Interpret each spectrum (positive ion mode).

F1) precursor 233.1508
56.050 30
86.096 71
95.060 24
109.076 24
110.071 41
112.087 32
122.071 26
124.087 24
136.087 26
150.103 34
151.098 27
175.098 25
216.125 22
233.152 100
Losses from the precursor: NH3 to 216.125. Fragments: 110.071 C5H8N3+, 86.096 C5H12N+. Likely formula C11H16N6 ([M+H]+, ion C11H17N6+). Retention 5.1 min.
Ranked candidates for C11H16N6 [M+H]+: Cc1nn(C)c(N2CCn3ccnc3C2)c1N, p=15% | Cc1nc(N)c(C)c(Nc2cc(C)n(C)n2)n1, p=3% | none of these, p=82%

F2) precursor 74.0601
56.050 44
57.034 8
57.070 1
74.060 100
Losses from the precursor: NH3 to 57.034, H2O to 56.050. Main product ions: 57.034 C3H5O+, 56.050 C3H6N+. [M+H]+ of C3H7NO; best candidate, uncertain: Aminoacetone, CC(=O)CN. Retention 5.1 min.
Ranked candidates for C3H7NO [M+H]+: Aminoacetone, CC(=O)CN, p=52% | none of these, p=48%

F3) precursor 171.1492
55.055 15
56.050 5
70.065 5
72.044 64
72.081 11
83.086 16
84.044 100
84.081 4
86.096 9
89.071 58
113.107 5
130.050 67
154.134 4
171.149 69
Fragment formulas: 84.044 C4H6NO+, 72.044 C3H6NO+. Best ion formula, uncertain: C9H19N2O+. Retention 5.1 min.

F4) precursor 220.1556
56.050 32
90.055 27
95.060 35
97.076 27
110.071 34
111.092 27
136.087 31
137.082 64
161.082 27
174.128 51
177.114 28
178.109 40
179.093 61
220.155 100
Losses from the precursor: C3H6 to 178.109, C3H9N to 161.082. Best ion formula, uncertain: C11H18N5+. Retention 5.2 min.

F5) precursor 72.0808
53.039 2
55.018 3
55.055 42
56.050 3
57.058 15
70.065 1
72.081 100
Losses from the precursor: NH3 to 55.055. Likely formula C4H9N ([M+H]+, ion C4H10N+). Retention 5.2 min.
Ranked candidates: Pyrrolidine, C1CCNC1 as [M+H]+, p=24% | 1-amino-2-methylpropan-2-ol, CC(C)(O)CN as [M+H-H2O]+, p=5% | none of these, p=71%

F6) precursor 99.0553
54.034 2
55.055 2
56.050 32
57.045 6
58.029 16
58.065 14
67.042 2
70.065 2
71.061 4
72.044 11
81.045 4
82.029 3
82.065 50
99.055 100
Losses from the precursor: HCN to 72.044, C2H2O to 57.045, HNCO to 56.050. Main product ions: 58.029 C2H4NO+, 56.050 C3H6N+. The ion is C4H7N2O+. Retention 5.2 min.

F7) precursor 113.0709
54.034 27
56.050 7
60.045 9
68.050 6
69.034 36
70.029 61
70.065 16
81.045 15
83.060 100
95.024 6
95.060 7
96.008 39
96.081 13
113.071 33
Losses from the precursor: CH2O to 83.060, CH4O to 81.045, HNCO to 70.065. Main product ions: 83.060 C4H7N2+, 70.029 C3H4NO+, 69.034 C4H5O+, 54.034 C3H4N+. Likely formula C5H8N2O ([M+H]+, ion C5H9N2O+). Retention 5.3 min.
Ranked candidates for C5H8N2O [M+H]+: 2H-pyrimidin-1-ylmethanol, OCN1C=CC=NC1, p=13% | none of these, p=87%

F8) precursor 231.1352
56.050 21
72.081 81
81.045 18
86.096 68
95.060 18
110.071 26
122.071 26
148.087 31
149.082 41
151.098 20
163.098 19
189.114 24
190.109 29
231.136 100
Best ion formula, uncertain: C11H15N6+. This scan alone may not settle the call. Retention 5.3 min.

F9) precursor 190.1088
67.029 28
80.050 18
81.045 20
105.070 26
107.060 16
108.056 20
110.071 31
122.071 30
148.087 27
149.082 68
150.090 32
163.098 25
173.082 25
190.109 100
Losses from the precursor: NH3 to 173.082, HCN to 163.098. The ion is C9H12N5+. This scan alone may not settle the call. Retention 5.3 min.

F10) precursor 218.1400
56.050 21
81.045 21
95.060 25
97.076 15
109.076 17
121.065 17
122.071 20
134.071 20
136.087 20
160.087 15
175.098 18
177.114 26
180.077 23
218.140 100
The ion is C11H16N5+. This scan alone may not settle the call. Retention 5.3 min.

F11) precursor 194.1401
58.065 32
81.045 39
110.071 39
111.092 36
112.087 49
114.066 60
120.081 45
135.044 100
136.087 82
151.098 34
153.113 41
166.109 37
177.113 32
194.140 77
Losses from the precursor: NH3 to 177.113, C2H4 to 166.109. Fragments: 153.113 C7H13N4+, 136.087 C7H10N3+, 112.087 C5H10N3+. Best ion formula, uncertain: C9H16N5+. Retention 5.3 min.

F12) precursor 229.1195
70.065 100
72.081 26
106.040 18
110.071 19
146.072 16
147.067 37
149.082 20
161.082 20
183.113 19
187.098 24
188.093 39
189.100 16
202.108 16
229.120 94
Losses from the precursor: HCN to 202.108. Fragment formulas: 188.093 C9H10N5+, 147.067 C7H7N4+, 70.065 C4H8N+. Best ion formula, uncertain: C11H13N6+. Retention 5.3 min.

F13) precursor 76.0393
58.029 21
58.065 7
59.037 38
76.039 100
Losses from the precursor: H2O to 58.029. Likely formula C2H5NO2 ([M+H]+, ion C2H6NO2+). Retention 5.4 min.
Ranked candidates for C2H5NO2 [M+H]+: aci-nitroethane, CC=[N+]([O-])O, p=22% | Acetohydroxamic acid, CC(=O)NO, p=11% | N-hydroxy-N-methylformamide, CN(O)C=O, p=4% | N-methoxymethanimine oxide, C=[N+]([O-])OC, p=3% | none of these, p=60%

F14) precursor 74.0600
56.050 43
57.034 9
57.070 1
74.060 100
Losses from the precursor: NH3 to 57.034, H2O to 56.050. Fragments: 57.034 C3H5O+, 56.050 C3H6N+. [M+H]+ of C3H7NO; best candidate, uncertain: Aminoacetone, CC(=O)CN. Retention 5.4 min.
Ranked candidates for C3H7NO [M+H]+: Aminoacetone, CC(=O)CN, p=52% | none of these, p=48%

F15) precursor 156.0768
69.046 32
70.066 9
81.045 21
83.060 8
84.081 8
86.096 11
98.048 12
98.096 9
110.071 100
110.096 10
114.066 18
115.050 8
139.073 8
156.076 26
Losses from the precursor: C2H2O to 114.066, CH2O2 to 110.071, C2H5NO2 to 81.045. Likely histidine, NC(Cc1c[nH]cn1)C(=O)O (C6H9N3O2, [M+H]+). Retention 5.4 min.
Ranked candidates for C6H9N3O2 [M+H]+: histidine, NC(Cc1c[nH]cn1)C(=O)O, p=72% | none of these, p=28%

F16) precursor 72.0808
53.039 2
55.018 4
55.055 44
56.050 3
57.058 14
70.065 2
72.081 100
Losses from the precursor: NH3 to 55.055. Peaks explained: 56.050 C3H6N+, 55.055 C4H7+. The ion is C4H10N+. Retention 5.4 min.

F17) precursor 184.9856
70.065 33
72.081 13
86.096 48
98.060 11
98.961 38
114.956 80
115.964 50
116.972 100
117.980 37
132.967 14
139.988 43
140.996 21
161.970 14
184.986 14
Likely inorganic or metal-containing ion. Retention 5.5 min.

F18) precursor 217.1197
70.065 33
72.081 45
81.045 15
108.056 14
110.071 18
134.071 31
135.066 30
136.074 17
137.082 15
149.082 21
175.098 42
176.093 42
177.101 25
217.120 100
Main product ions: 176.093 C8H10N5+, 175.098 C9H11N4+, 72.081 C4H10N+. Best ion formula, uncertain: C10H13N6+. Retention 5.5 min.

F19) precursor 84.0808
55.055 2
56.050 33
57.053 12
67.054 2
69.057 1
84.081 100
Losses from the precursor: C2H4 to 56.050. Main product ions: 67.054 C5H7+, 56.050 C3H6N+, 55.055 C4H7+. Likely formula C5H9N ([M+H]+, ion C5H10N+). Retention 5.5 min.

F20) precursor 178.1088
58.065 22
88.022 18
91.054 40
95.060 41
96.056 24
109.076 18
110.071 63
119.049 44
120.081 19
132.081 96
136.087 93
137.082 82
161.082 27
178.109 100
Losses from the precursor: NH3 to 161.082. Fragment formulas: 137.082 C6H9N4+, 136.087 C7H10N3+, 110.071 C5H8N3+. The ion is C8H12N5+. Retention 5.5 min.

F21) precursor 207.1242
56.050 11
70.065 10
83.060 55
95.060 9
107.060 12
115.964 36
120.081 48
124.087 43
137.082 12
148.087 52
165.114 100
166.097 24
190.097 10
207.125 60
Losses from the precursor: C2H2O to 165.114. Likely formula C10H14N4O ([M+H]+, ion C10H15N4O+). This scan alone may not settle the call. Retention 5.5 min.

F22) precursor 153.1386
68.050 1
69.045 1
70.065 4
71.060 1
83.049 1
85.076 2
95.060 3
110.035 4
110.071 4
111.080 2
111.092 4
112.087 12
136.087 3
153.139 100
Losses from the precursor: C3H6 to 111.092, C5H8 to 85.076. The ion is C9H17N2+. Retention 5.6 min.

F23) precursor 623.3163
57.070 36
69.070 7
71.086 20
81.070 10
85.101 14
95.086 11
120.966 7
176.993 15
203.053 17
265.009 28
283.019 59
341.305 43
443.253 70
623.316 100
Losses from the precursor: C6H12O6 to 443.253. Fragment formulas: 443.253 C21H41NaO6P+, 283.019 C6H13NaO9P+. Probably LPI 18:0, C27H53O12P, as [M+Na]+. Retention 5.6 min.

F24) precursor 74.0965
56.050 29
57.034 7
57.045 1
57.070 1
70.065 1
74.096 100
Best ion formula, uncertain: C4H12N+. Retention 5.6 min.

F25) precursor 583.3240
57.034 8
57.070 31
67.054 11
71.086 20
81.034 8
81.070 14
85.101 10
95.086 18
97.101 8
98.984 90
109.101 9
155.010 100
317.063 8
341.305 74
Fragments: 341.305 C21H41O3+, 155.010 C3H8O5P+, 98.984 H4O4P+, 95.086 C7H11+, 71.086 C5H11+, 57.070 C4H9+. A weak lead: LPI 18:0, C27H53O12P, [M+H-H2O]+. Retention 5.6 min.

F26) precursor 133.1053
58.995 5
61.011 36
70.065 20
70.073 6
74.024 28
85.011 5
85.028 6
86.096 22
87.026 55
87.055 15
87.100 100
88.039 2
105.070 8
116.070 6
Losses from the precursor: CH2O2 to 87.100. The ion is C6H14NO2+. What was isolated is the M+1 isotope of that ion. Retention 5.7 min.

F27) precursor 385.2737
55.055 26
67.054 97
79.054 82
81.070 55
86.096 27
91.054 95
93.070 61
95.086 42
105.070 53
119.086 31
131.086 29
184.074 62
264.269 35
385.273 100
By mass alone: 119.086 C9H11+, 105.070 C8H9+, 95.086 C7H11+, 93.070 C7H9+, 91.054 C7H7+, 81.070 C6H9+, 79.054 C6H7+, 67.054 C5H7+. Retention 5.7 min.

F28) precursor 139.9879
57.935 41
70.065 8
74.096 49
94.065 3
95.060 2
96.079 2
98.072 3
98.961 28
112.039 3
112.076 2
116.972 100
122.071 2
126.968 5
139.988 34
Unknown. Retention 5.7 min.

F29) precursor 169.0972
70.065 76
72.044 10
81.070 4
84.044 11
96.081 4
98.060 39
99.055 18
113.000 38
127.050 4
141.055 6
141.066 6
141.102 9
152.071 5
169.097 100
Losses from the precursor: CO to 141.102. Fragments: 99.055 C4H7N2O+, 98.060 C5H8NO+, 84.044 C4H6NO+, 70.065 C4H8N+. [M+H]+ of C8H12N2O2; best candidate, uncertain: Cyclo(-Ala-Pro), CC1N=C(O)C2CCCN2C1=O. Retention 5.7 min.
Ranked candidates for C8H12N2O2 [M+H]+: Cyclo(-Ala-Pro), CC1N=C(O)C2CCCN2C1=O, p=64% | 3-methyl-6-prop-2-enylpiperazine-2,5-dione, C=CCC1NC(=O)C(C)NC1=O, p=3% | none of these, p=33%

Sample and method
Sample origin: Mus musculus
Instrument: Q Exactive
Preparation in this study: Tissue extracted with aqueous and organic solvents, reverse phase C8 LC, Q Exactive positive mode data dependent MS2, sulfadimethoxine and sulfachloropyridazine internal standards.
Sample: setting: duodenum; time: 89 days post infection; treatment: uninfected control; method: C8 reverse phase, positive mode, Q Exactive ddMS2; material: small intestine tissue; health: healthy; distance from anus: 50 cm
Project: Mice GIMap Small-Intestine Positive
